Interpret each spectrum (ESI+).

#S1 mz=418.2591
135.0804 <79> <C9H11O+>
191.1071 <100> <C12H15O2+>
210.9782 <52>
248.1991 <46>
Assignment: Likely formula C24H32O5 ([M+NH4]+, ion C24H36NO5+). Likely class: Benzene and substituted derivatives. This scan alone may not settle the call. Confidence 0.92. Retention time: 4.9 min.
Ranked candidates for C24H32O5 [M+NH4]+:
CCCOCC(O)COc1ccc(C(C)(C)c2ccc(OCC3CO3)cc2)cc1: 0.24
CC(C)OCC(O)COc1ccc(C(C)(C)c2ccc(OCC3CO3)cc2)cc1 (in silico): 0.14
none of these: 0.62

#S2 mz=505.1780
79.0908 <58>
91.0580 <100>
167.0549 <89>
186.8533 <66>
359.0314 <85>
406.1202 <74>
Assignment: Likely siloxane background ion. Confidence 0.95. Retention time: 4.9 min.

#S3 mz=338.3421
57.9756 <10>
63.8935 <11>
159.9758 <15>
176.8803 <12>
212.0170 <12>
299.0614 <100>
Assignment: Composition C22H44NO+; not identified further. This scan alone may not settle the call. Some main peaks are unassigned, so the spectrum may be mixed. Retention time: 4.9 min.

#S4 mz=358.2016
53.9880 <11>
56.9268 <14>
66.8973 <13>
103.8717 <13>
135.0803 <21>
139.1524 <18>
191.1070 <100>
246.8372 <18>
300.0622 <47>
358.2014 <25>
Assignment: Composition C21H28NO4+; not identified further. This scan alone may not settle the call. Retention time: 4.9 min.

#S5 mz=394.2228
58.9581 <13>
87.0369 <14>
98.0234 <11>
135.0806 <50> <C9H11O+>
209.1174 <100> <C12H17O3+ from *C(C)(C)c1ccc(OCC(O)CO)cc1>
279.9040 <14>
Assignment: [M+NH4]+ of C21H28O6, probably Bisphenol A bis(2,3-dihydroxypropyl) ether, CC(C)(c1ccc(OCC(O)CO)cc1)c1ccc(OCC(O)CO)cc1. Likely class: Benzene and substituted derivatives. Confidence 0.84. Retention time: 4.9 min.
Ranked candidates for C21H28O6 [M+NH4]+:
Bisphenol A bis(2,3-dihydroxypropyl) ether, CC(C)(c1ccc(OCC(O)CO)cc1)c1ccc(OCC(O)CO)cc1: 0.84
none of these: 0.16

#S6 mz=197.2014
63.9479 <10>
68.0749 <10>
71.0863 <27> <C5H11+>
98.0971 <17> <C6H12N+ (loss of C6H13N)>
100.1126 <35> <C6H14N+ (loss of C6H11N)>
128.0008 <18>
197.2016 <100> <C12H25N2+ (precursor)>
Assignment: Best ion formula, uncertain: C12H25N2+. Confidence 0.81. Retention time: 4.9 min.

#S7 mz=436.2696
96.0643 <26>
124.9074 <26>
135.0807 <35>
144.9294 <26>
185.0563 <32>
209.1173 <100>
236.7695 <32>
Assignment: Best ion formula, uncertain: C24H38NO6+. This scan alone may not settle the call. Retention time: 4.9 min.

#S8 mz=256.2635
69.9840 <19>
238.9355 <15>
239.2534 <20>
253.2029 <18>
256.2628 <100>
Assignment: Best ion formula, uncertain: C16H34NO+. Retention time: 4.9 min.

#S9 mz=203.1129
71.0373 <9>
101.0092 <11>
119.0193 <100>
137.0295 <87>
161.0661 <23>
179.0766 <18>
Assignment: Likely magnesium adduct ion: MgC8H19O4+. Confidence 0.80. Retention time: 4.9 min.

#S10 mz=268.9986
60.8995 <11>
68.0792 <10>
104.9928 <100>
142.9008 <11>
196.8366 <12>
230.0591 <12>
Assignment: Likely salt cluster ion: C6H9O6Na4+. This scan alone may not settle the call. Confidence 0.95. The spectrum may be mixed. Retention time: 5.0 min.

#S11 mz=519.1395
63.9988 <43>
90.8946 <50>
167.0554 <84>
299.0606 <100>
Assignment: Likely siloxane background ion. This scan alone may not settle the call. Confidence 0.93. Retention time: 5.0 min.

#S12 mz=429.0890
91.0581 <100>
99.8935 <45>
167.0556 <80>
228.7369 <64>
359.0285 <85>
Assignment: Likely siloxane background ion. This scan alone may not settle the call. Confidence 0.93. Retention time: 5.0 min.

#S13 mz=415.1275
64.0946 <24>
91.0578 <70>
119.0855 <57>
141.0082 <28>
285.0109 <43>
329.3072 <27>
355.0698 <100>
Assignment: Likely siloxane background ion. Confidence 0.95. Retention time: 5.0 min.

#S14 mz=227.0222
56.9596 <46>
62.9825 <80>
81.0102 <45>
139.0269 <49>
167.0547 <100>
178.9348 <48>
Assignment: Likely siloxane background ion. This scan alone may not settle the call. Confidence 0.93. The spectrum may be mixed. Retention time: 5.0 min.

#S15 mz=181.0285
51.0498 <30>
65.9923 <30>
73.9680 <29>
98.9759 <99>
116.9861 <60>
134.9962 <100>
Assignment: Likely inorganic or metal-containing ion. Confidence 0.80. The spectrum may be mixed. Retention time: 5.0 min.

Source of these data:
Organism: Homo sapiens
Acquired on: Thermo Scientific Q Exactive Orbitrap
Sample metadata: time: 6 months after transplantation; clinical group: secondary progressive multiple sclerosis; material: cerebrospinal fluid; method: lipidomics positive mode; treatment: intracerebroventricular transplantation of allogeneic neural stem cells; time group: FU6
Project: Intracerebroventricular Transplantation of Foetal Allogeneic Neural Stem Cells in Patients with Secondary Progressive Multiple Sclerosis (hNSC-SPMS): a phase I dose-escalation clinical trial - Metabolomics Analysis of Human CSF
